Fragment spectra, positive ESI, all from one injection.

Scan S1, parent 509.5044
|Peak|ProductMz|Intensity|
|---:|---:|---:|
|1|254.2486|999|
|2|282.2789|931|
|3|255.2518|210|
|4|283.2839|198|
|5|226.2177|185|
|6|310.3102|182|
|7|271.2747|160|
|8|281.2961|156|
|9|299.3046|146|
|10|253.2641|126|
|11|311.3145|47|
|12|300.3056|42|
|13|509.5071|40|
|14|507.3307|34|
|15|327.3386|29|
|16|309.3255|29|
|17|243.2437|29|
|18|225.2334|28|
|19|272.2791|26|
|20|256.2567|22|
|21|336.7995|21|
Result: Assigned ions: 282.2789 C18H36NO+, 254.2486 C16H32NO+, 226.2177 C14H28NO+. Tentatively N-[2-(tetradecanoylamino)ethyl]hexadecanamide, CCCCCCCCCCCCCCCC(=O)NCCNC(=O)CCCCCCCCCCCCC or a related isomer (C32H64N2O2, [M+H]+). Likely class: Fatty Acyls. It comes off at 10.7 min.
Structure candidates for C32H64N2O2 [M+H]+, most likely first: N-[2-(tetradecanoylamino)ethyl]hexadecanamide, CCCCCCCCCCCCCCCC(=O)NCCNC(=O)CCCCCCCCCCCCC: 50% | none of these: 50%

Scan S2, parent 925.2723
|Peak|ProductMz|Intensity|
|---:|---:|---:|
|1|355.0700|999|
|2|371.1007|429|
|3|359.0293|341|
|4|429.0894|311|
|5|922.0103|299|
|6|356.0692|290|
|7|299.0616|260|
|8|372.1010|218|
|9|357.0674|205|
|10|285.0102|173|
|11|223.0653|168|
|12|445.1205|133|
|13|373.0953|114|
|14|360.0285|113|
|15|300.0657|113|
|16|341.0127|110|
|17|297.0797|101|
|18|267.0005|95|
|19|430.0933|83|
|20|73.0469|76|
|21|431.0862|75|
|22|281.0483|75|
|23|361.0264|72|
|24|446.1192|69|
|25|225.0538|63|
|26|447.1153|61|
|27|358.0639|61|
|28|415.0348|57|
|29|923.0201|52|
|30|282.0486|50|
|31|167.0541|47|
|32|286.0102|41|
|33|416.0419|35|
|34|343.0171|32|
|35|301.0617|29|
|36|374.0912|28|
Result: Reads as siloxane background ion. It comes off at 11.0 min.

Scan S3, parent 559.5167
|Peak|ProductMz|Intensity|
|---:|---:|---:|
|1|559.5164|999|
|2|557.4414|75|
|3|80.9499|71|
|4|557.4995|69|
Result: Reads as inorganic or metal-containing ion. This scan alone may not settle the call. It comes off at 11.1 min.

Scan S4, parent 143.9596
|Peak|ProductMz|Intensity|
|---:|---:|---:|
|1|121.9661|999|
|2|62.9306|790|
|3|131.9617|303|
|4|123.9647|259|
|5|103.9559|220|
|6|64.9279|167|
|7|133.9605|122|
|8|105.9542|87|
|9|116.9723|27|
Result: Reads as inorganic or metal-containing ion. It comes off at 11.5 min.

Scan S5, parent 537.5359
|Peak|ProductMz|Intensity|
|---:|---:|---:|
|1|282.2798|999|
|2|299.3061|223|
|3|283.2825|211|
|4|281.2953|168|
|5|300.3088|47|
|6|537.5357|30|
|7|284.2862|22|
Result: Main product ions: 299.3061 C18H39N2O+, 282.2798 C18H36NO+, 281.2953 C18H37N2+. Tentatively N-[2-(hexadecanoylamino)ethyl]hexadecanamide, CCCCCCCCCCCCCCCC(=O)NCCNC(=O)CCCCCCCCCCCCCCC or a related isomer (C34H68N2O2, [M+H]+). Likely class: Fatty Acyls. It comes off at 11.6 min.
Structure candidates for C34H68N2O2 [M+H]+, most likely first: N-[2-(hexadecanoylamino)ethyl]hexadecanamide, CCCCCCCCCCCCCCCC(=O)NCCNC(=O)CCCCCCCCCCCCCCC: 68% | none of these: 32%

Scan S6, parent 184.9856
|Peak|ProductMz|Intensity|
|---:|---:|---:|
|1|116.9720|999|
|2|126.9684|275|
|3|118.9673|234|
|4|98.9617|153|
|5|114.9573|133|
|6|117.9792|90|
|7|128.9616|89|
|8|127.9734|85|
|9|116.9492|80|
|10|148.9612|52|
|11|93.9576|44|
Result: Reads as inorganic or metal-containing ion. It comes off at 11.2 min.

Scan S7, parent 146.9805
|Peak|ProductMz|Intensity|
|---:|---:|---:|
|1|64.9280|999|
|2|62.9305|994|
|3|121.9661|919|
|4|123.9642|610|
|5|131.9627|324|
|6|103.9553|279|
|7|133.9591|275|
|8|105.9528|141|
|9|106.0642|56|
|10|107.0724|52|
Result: Reads as inorganic or metal-containing ion. It comes off at 11.5 min.

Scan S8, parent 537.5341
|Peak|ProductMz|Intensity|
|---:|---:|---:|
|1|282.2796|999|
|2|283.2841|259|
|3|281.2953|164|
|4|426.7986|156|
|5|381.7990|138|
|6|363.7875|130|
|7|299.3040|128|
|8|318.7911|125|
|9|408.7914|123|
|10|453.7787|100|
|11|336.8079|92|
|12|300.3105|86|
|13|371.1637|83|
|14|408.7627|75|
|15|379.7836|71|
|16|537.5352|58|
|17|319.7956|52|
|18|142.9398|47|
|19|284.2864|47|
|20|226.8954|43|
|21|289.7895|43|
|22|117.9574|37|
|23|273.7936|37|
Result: Tentatively N-[2-(hexadecanoylamino)ethyl]hexadecanamide, CCCCCCCCCCCCCCCC(=O)NCCNC(=O)CCCCCCCCCCCCCCC or a related isomer (C34H68N2O2, [M+H]+). Likely class: Fatty Acyls. It comes off at 10.6 min.
Structure candidates for C34H68N2O2 [M+H]+, most likely first: N-[2-(hexadecanoylamino)ethyl]hexadecanamide, CCCCCCCCCCCCCCCC(=O)NCCNC(=O)CCCCCCCCCCCCCCC: 64% | none of these: 36%

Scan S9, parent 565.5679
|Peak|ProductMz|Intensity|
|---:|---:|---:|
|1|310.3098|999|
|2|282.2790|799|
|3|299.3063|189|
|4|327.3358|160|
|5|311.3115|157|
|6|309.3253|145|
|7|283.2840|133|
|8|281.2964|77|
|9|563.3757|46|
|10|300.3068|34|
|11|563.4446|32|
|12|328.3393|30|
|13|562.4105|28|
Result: The ion is C36H73N2O2+. It comes off at 10.6 min.

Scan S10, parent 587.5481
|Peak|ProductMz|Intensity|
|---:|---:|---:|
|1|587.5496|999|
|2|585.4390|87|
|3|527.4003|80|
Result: The ion is C36H72N2NaO2+. This ion alone may not settle the call. It comes off at 11.1 min.

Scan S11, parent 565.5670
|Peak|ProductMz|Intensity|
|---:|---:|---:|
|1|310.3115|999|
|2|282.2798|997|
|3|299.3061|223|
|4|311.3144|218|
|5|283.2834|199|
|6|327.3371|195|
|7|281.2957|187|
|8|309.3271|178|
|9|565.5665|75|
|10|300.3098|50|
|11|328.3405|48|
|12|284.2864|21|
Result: Fragments: 310.3115 C20H40NO+, 282.2798 C18H36NO+. Likely N-[2-(hexadecanoylamino)ethyl]octadecanamide, CCCCCCCCCCCCCCCCCC(=O)NCCNC(=O)CCCCCCCCCCCCCCC or a close isomer (C36H72N2O2, [M+H]+). Likely class: Fatty Acyls. It comes off at 10.1 min.
Structure candidates for C36H72N2O2 [M+H]+, most likely first: N-[2-(hexadecanoylamino)ethyl]octadecanamide, CCCCCCCCCCCCCCCCCC(=O)NCCNC(=O)CCCCCCCCCCCCCCC: 73% | none of these: 27%

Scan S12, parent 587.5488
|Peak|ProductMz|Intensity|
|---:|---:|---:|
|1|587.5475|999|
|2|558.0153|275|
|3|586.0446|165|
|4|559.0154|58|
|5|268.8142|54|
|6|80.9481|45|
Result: The ion is C36H72N2NaO2+. This ion alone may not settle the call. It comes off at 10.6 min.

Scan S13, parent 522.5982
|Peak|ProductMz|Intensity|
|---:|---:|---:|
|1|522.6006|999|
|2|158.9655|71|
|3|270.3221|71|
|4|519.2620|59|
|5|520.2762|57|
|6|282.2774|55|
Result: Tentative composition C36H76N+. This scan alone may not settle the call. It comes off at 11.2 min.

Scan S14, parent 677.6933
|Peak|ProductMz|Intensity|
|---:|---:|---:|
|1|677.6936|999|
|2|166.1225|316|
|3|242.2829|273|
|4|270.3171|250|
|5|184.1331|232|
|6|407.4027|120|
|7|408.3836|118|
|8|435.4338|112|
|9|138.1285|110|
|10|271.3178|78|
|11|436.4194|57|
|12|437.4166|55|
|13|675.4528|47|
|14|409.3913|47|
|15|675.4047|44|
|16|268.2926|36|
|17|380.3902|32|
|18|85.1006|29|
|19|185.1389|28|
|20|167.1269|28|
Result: Low-mass fragments fit 166.1225 C10H16NO+, 138.1285 C9H16N+. It comes off at 10.7 min.

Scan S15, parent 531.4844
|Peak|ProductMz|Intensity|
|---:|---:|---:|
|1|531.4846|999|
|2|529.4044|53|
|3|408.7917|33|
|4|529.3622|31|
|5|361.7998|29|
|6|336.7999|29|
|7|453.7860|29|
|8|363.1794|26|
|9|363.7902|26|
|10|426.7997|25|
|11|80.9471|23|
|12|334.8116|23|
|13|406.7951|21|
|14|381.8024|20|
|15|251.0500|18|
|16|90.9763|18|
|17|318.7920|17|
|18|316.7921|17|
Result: The ion is C32H64N2NaO2+. This ion alone may not settle the call. It comes off at 10.7 min.

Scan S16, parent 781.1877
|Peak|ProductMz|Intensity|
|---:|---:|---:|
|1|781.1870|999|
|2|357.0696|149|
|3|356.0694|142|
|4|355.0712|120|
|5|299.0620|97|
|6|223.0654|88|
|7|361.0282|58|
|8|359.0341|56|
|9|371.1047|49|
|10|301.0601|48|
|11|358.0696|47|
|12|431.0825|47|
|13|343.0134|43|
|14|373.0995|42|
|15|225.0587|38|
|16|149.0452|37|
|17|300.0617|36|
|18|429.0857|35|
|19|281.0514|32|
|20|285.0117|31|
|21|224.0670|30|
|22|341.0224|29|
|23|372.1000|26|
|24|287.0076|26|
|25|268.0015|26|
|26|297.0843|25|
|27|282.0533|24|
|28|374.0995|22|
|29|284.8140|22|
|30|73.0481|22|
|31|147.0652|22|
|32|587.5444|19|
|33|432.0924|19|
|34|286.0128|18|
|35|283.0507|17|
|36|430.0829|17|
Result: Low-mass fragments fit 149.0452 C5H9O5+, 147.0652 C6H11O4+. It comes off at 10.0 min.

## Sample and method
Source: Acinonyx jubatus
MS platform: maXis
Material: feces
Extract: 50% methanol
Treatment: diet transition phase 2
Method: C18 UHPLC, maXis Q-TOF, positive mode
Title: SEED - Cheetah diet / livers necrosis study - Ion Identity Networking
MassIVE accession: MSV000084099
